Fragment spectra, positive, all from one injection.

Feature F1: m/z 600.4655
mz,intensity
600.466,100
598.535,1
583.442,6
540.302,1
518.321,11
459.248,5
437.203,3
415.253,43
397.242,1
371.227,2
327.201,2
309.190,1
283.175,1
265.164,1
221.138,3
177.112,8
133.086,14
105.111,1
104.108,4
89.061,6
[M+NH4]+ of C30H62O10; a weak lead is Polidocanol, CCCCCCCCCCCCOCCOCCOCCOCCOCCOCCOCCOCCOCCO or something close to it. Class: Organooxygen compounds. Retention time: 95 s.
Candidates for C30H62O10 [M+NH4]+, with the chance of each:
- Polidocanol, CCCCCCCCCCCCOCCOCCOCCOCCOCCOCCOCCOCCOCCO, p=66%
- CCCCCCCCCCC(C)OCCOCCOCCOCCOCCOCCOCCOCCOCCO (in silico), p=3%
- other, p=31%
Assigned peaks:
- 89.061 = C4H9O2+
- 133.086 = C6H13O3+
- 177.112 = C8H17O4+
- 221.138 = C10H21O5+
- 327.201 = C14H31O8+
- 371.227 = C16H35O9+
- 415.253 = C18H39O10+ (C12H27N lost)
- 583.442 = C30H63O10+ (NH3 lost)
- 600.466 = C30H66NO10+ (precursor)

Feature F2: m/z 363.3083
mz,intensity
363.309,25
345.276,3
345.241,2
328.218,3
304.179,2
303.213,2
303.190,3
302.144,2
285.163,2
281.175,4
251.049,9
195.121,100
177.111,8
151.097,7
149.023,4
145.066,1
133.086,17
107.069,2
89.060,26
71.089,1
[M+H]+ of C20H42O5; a weak lead is 3,6,9,12-Tetraoxatetracosan-1-ol, CCCCCCCCCCCCOCCOCCOCCOCCO or something close to it. Class: Organooxygen compounds. Retention time: 106 s.
Candidates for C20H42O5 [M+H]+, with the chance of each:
- 3,6,9,12-Tetraoxatetracosan-1-ol, CCCCCCCCCCCCOCCOCCOCCOCCO, p=48%
- 2-[2-[2-(2-dodecan-2-yloxyethoxy)ethoxy]ethoxy]ethanol, CCCCCCCCCCC(C)OCCOCCOCCOCCO, p=7%
- other, p=45%
Assigned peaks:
- 151.097 = C6H15O4+
- 195.121 = C8H19O5+ (C12H24 lost)
- 363.309 = C20H43O5+ (precursor)

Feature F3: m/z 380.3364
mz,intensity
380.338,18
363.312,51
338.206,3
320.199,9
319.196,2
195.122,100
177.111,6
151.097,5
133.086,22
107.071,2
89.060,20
[M+NH4]+ of C20H42O5; probably 3,6,9,12-Tetraoxatetracosan-1-ol, CCCCCCCCCCCCOCCOCCOCCOCCO or a near isomer. Class: Organooxygen compounds. Retention time: 109 s.
Candidates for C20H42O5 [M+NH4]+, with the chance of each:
- 3,6,9,12-Tetraoxatetracosan-1-ol, CCCCCCCCCCCCOCCOCCOCCOCCO, p=79%
- 2-[2-[2-[2-(3-methylundecoxy)ethoxy]ethoxy]ethoxy]ethanol, CCCCCCCCC(C)CCOCCOCCOCCOCCO, p=4%
- other, p=17%
Assigned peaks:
- 151.097 = C6H15O4+
- 195.122 = C8H19O5+ (C12H27N lost)
- 363.312 = C20H43O5+ (NH3 lost)
- 380.338 = C20H46NO5+ (precursor)

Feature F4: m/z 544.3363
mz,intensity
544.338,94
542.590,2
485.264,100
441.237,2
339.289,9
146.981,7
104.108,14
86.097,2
Tentatively the lipid LPC 18:1 (C26H52NO7P, [M+Na]+). Another ion of the same compound would help confirm this. Retention time: 109 s.
Assigned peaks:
- 104.108 = C5H14NO+
- 146.981 = C2H5NaO4P+
- 339.289 = C21H39O3+
- 485.264 = C23H43NaO7P+ (C3H9N lost)
- 544.338 = C26H52NNaO7P+ (precursor)

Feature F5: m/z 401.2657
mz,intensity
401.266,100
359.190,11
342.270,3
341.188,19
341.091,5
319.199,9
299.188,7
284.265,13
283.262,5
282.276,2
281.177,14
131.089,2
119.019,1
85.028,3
Composition C20H42KO5+; not identified further. Another ion of the same compound would help confirm this. Retention time: 111 s.

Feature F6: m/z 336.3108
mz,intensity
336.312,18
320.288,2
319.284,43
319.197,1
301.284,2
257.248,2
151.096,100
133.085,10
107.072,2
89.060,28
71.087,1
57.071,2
[M+NH4]+ of C18H38O4; probably Triethylene Glycol Monododecyl Ether, CCCCCCCCCCCCOCCOCCOCCO or a near isomer. Class: Organooxygen compounds. Retention time: 114 s.
Candidates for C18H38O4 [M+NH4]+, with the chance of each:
- Triethylene Glycol Monododecyl Ether, CCCCCCCCCCCCOCCOCCOCCO, p=70%
- 2-[2-[2-(10-methylundecoxy)ethoxy]ethoxy]ethanol, CC(C)CCCCCCCCCOCCOCCOCCO, p=6%
- 2-[2-[2-(3-methylundecoxy)ethoxy]ethoxy]ethanol, CCCCCCCCC(C)CCOCCOCCOCCO, p=5%
- 2-[2-[2-(9-methylundecoxy)ethoxy]ethoxy]ethanol, CCC(C)CCCCCCCCOCCOCCOCCO, p=4%
- 2-[2-[2-(5-methylundecoxy)ethoxy]ethoxy]ethanol, CCCCCCC(C)CCCCOCCOCCOCCO, p=3%
- other, p=12%
Assigned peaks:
- 151.096 = C6H15O4+ (C12H27N lost)
- 319.284 = C18H39O4+ (NH3 lost)
- 336.312 = C18H42NO4+ (precursor)

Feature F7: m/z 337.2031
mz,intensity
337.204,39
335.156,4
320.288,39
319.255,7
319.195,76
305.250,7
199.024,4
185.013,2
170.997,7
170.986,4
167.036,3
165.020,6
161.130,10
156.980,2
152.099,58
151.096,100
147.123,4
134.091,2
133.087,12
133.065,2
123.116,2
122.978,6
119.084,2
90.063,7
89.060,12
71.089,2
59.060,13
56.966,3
Fragments with one fitting formula: 89.060 C4H9O2+, 59.060 C2H7N2+. No formula scored well. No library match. Retention time: 114 s.

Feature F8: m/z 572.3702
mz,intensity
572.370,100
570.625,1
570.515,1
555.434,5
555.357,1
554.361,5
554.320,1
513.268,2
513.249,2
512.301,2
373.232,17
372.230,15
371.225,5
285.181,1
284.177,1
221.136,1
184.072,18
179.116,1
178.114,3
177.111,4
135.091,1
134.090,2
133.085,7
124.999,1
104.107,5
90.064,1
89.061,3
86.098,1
C30H55NO7P+; most likely C30H54NO7P as [M+H]+. No structure assigned. Class: Glycerophospholipids. Retention time: 115 s.
Assigned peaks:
- 104.107 = C5H14NO+
- 124.999 = C2H6O4P+
- 184.072 = C5H15NO4P+
- 285.181 = C12H30O5P+
- 372.230 = C19H35NO4P+
- 373.232 = C16H38O7P+ (C14H17N lost)
- 554.361 = C30H53NO6P+ (H2O lost)
- 572.370 = C30H55NO7P+ (precursor)

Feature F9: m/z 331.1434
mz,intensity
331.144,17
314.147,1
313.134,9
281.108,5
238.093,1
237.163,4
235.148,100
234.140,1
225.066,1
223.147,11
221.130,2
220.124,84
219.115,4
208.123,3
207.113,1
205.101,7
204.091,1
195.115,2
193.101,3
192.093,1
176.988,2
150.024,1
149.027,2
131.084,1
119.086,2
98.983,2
Tentative formulas, best first: C13H23N4O4S+ 0.25. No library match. Retention time: 116 s.

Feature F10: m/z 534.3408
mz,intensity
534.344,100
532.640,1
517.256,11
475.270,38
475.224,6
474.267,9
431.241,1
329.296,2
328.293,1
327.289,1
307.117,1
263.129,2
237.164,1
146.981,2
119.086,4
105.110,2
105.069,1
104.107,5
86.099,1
Neutral losses: C3H9N to 475.270. Fragments with one fitting formula: 119.086 C9H11+, 104.107 C5H14NO+. No formula scored well. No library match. Retention time: 117 s.

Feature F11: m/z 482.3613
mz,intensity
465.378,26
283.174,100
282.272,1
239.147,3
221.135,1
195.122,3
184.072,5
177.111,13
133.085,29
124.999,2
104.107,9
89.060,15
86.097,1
Best ion formula, uncertain: C24H53NO6P+. Retention time: 119 s.

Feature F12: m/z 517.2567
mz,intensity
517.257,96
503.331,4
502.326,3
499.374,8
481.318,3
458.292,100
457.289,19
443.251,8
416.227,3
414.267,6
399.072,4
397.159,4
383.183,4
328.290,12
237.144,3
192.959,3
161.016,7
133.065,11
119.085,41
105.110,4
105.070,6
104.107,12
Fragments with one fitting formula: 119.085 C9H11+, 105.070 C8H9+, 104.107 C5H14NO+. No formula scored well. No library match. Retention time: 120 s.

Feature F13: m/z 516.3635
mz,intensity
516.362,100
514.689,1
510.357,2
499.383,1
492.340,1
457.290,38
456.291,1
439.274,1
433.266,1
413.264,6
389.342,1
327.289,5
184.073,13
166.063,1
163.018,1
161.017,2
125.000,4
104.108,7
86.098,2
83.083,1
Neutral losses: C3H9N to 457.290. Fragments with one fitting formula: 104.108 C5H14NO+. No formula scored well. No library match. Retention time: 122 s.

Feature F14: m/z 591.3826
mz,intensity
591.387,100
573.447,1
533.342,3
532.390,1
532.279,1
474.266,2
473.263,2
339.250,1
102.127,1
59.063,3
Best ion formula, uncertain: C29H60KO9+. Another ion of the same compound would help confirm this. Retention time: 122 s.

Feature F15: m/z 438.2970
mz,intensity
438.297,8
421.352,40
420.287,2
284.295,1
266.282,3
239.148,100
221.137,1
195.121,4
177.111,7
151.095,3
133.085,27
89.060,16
Best ion formula, uncertain: C21H45NO6P+. Retention time: 124 s.

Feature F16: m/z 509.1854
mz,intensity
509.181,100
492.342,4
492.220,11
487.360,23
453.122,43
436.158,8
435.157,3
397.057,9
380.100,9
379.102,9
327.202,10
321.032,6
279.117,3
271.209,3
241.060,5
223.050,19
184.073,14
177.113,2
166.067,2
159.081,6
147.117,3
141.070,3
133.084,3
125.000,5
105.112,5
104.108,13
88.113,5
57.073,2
Neutral losses: C4H8 to 453.122. Fragments with one fitting formula: 147.117 C11H15+, 141.070 C11H9+, 104.108 C5H14NO+. No formula scored well. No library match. Retention time: 124 s.

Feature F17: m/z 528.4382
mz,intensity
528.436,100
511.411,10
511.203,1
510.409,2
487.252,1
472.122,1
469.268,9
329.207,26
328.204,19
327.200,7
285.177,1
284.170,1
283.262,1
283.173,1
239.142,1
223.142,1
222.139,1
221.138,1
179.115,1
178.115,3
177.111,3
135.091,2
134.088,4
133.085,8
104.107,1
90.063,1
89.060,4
Neutral losses: NH3 to 511.411. Fragments with one fitting formula: 89.060 C4H9O2+. No formula scored well. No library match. Retention time: 125 s.

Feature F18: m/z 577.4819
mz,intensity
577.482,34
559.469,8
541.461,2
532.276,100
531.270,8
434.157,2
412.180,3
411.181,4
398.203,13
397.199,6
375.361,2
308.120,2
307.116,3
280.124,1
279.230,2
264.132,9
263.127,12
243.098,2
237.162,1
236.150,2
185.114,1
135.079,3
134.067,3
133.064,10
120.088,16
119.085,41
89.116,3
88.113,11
Best ion formula, uncertain: C36H65O5+. This scan alone may not settle the call. Retention time: 125 s.

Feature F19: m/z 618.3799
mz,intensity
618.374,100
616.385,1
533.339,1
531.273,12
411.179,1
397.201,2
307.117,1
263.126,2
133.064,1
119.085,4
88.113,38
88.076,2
Fragments with one fitting formula: 119.085 C9H11+, 88.113 C5H14N+. Tentative formulas, best first: C38H52NO6+ 0.11. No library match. Retention time: 125 s.

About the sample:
Preparation in this study: Serum lipid extraction.
Method: LC-QTOF positive mode
Run type: pooled QC
Study: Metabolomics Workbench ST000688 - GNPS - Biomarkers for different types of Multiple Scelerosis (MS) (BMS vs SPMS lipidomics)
